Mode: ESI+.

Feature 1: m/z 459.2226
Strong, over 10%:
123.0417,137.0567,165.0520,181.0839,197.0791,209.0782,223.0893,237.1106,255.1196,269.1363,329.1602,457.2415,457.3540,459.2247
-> Likely magnesium adduct ion: MgC16H38N3O8Cl+. (p = 0.85). Retention 8.6 min.

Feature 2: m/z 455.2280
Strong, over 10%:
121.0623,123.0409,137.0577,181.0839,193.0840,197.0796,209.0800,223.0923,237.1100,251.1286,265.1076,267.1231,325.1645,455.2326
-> Ranked ion formulas (unconfirmed): C24H31N4O5+, score 0.25. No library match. Retention 8.6 min.

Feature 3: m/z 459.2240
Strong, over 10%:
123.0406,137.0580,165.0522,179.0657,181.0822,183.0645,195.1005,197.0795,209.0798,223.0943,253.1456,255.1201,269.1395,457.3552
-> Likely magnesium adduct ion: MgC16H38N3O8Cl+. (p = 0.85). Retention 8.6 min.

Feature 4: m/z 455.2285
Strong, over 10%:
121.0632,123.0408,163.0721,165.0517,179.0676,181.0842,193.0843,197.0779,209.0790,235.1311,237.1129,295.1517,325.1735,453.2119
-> Ranked ion formulas (unconfirmed): C24H31N4O5+, score 0.40. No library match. Retention 8.6 min.

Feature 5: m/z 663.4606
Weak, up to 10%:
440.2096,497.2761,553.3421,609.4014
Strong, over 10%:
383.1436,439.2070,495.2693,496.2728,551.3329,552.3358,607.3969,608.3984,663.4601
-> Ranked ion formulas (unconfirmed): C42H63O6+, score 0.42. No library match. Retention 8.6 min.

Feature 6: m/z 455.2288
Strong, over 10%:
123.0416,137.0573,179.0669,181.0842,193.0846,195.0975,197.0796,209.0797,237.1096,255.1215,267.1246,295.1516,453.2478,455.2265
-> Ranked ion formulas (unconfirmed): C24H31N4O5+, score 0.33. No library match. Retention 8.7 min.

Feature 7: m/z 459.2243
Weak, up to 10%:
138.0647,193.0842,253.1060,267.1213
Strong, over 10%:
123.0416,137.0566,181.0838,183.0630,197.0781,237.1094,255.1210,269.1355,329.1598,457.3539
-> Likely magnesium adduct ion: MgC16H38N3O8Cl+. (p = 0.85). Retention 8.7 min.

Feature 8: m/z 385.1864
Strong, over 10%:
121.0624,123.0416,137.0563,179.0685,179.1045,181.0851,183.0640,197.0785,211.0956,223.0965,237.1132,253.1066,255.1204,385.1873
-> Ranked ion formulas (unconfirmed): C20H25N4O4+, score 0.41. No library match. Retention 8.8 min.

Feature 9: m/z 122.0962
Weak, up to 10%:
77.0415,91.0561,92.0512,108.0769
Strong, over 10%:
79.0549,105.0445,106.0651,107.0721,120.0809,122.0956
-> C8H12N+; most likely C8H11N as [M+H]+. No structure assigned. This scan alone may not settle the call. (p = 0.83). Retention 8.8 min.
Ranked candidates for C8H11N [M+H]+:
  2,4,6-Trimethylpyridine, Cc1cc(C)nc(C)c1: 0.17
  3,5-Xylidine, Cc1cc(C)cc(N)c1: 0.03
  2,3-Xylidine, Cc1cccc(N)c1C: 0.03
  2,4-Dimethylaniline, Cc1ccc(N)c(C)c1: 0.03
  not listed: 0.74

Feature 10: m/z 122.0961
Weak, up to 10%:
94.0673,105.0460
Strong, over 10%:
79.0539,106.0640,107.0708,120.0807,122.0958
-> C8H12N+; most likely C8H11N as [M+H]+. No structure assigned. This scan alone may not settle the call. (p = 0.83). Retention 8.8 min.
Ranked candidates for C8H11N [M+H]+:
  2,4,6-Trimethylpyridine, Cc1cc(C)nc(C)c1: 0.17
  3,5-Xylidine, Cc1cc(C)cc(N)c1: 0.03
  2,3-Xylidine, Cc1cccc(N)c1C: 0.03
  2,4-Dimethylaniline, Cc1ccc(N)c(C)c1: 0.03
  not listed: 0.74

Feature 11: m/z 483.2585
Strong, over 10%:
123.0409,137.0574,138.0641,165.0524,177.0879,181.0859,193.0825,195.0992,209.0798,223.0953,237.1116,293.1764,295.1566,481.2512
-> Ion formula probably C23H40NaO9+. This scan alone may not settle the call. (p = 0.52). Retention 8.8 min.

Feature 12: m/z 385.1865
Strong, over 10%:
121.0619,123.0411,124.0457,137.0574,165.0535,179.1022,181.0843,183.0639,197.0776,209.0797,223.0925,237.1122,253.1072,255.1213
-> Likely calcium adduct ion: CaC17H33N2O3S+. (p = 0.59). Retention 8.8 min.

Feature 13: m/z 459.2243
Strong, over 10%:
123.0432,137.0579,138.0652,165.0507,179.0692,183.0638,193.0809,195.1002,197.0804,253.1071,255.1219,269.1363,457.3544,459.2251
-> Likely magnesium adduct ion: MgC16H38N3O8Cl+. (p = 0.85). Retention 8.8 min.

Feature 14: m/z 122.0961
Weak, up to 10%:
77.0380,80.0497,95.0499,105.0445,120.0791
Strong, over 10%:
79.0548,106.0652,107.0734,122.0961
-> Precursor loses C3H6 to 80.0497, C2H7N to 77.0380. Ion formula C8H12N+; adduct and structure open. This scan alone may not settle the call. Retention 8.8 min.

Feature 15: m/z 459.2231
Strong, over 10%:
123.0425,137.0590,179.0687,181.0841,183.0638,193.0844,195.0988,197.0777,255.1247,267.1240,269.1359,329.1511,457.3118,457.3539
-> Likely magnesium adduct ion: MgC16H38N3O8Cl+. (p = 0.85). Retention 8.9 min.

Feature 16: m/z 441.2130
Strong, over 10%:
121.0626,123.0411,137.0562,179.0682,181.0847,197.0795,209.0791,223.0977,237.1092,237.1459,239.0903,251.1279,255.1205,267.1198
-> Ranked ion formulas (unconfirmed): C23H29N4O5+, score 0.29. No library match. Retention 8.9 min.

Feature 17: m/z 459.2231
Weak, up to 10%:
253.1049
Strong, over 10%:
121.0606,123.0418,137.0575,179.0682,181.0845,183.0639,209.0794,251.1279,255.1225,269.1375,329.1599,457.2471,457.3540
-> Likely magnesium adduct ion: MgC16H38N3O8Cl+. (p = 0.85). Retention 8.9 min.

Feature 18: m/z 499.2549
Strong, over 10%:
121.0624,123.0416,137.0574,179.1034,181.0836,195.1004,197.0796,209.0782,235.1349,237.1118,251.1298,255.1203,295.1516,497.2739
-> Formula: undetermined. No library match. Retention 8.9 min.

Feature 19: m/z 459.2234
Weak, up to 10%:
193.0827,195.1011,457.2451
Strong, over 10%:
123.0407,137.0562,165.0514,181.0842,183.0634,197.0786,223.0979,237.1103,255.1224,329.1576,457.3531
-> Likely magnesium adduct ion: MgC16H38N3O8Cl+. (p = 0.85). Retention 8.9 min.

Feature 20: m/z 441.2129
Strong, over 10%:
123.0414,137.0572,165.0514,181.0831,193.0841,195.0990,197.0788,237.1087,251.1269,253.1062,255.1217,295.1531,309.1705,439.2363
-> Precursor loses C6H10O4 to 295.1531. Ranked ion formulas (unconfirmed): C23H29N4O5+, score 0.26. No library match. Retention 8.9 min.

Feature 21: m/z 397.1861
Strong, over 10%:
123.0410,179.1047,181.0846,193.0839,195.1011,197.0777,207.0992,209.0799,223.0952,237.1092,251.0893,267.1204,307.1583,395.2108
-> Ion formula probably C20H29O8+. This scan alone may not settle the call. (p = 0.81). Retention 9.0 min.

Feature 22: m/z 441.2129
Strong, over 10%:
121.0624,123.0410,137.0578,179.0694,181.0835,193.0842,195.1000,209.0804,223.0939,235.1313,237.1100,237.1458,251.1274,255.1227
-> Ranked ion formulas (unconfirmed): C23H29N4O5+, score 0.29. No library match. Retention 9.0 min.

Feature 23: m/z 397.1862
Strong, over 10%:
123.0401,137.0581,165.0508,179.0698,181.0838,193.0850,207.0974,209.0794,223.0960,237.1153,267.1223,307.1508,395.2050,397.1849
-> Ion formula probably C20H29O8+. This scan alone may not settle the call. Retention 9.0 min.

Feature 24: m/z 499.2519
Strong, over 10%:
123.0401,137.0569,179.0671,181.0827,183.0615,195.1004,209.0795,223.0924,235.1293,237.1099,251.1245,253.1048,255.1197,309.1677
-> Ion formula probably C23H40NaO10+. This scan alone may not settle the call. (p = 0.59). Retention 9.0 min.

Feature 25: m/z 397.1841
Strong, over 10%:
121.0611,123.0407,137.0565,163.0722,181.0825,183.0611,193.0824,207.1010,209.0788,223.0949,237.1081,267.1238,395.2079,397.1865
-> Ion formula probably C20H29O8+. This scan alone may not settle the call. Some main peaks are unassigned, so the spectrum may be mixed. Retention 9.0 min.

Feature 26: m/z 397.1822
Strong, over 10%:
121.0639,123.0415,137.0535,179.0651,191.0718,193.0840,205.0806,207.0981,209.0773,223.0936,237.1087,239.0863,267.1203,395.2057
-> C18H30NaO8+; most likely C18H30O8 as [M+Na]+. No structure assigned. This scan alone may not settle the call. (p = 0.74). Retention 9.1 min.

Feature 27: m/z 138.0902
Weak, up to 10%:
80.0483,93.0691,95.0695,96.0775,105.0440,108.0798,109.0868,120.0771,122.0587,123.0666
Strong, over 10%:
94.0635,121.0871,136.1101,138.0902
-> Precursor loses CH2O to 108.0798, CH3NO to 93.0691. C8H12NO+; most likely C8H11NO as [M+H]+. No structure assigned. (p = 0.90). Retention 9.2 min.

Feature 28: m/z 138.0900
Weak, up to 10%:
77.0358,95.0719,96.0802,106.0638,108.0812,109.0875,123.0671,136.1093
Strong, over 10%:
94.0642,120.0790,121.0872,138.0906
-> Precursor loses H2O to 120.0790, CH4O to 106.0638. C8H12NO+; most likely C8H11NO as [M+H]+. No structure assigned. (p = 0.89). Retention 9.2 min.

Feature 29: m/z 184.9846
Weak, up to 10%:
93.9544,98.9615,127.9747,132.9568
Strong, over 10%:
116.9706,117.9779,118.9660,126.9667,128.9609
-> Reads as inorganic or metal-containing ion. (p = 0.80). Retention 9.3 min.

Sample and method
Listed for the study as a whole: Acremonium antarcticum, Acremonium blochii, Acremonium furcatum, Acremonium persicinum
Instrument: impact HD
Preparation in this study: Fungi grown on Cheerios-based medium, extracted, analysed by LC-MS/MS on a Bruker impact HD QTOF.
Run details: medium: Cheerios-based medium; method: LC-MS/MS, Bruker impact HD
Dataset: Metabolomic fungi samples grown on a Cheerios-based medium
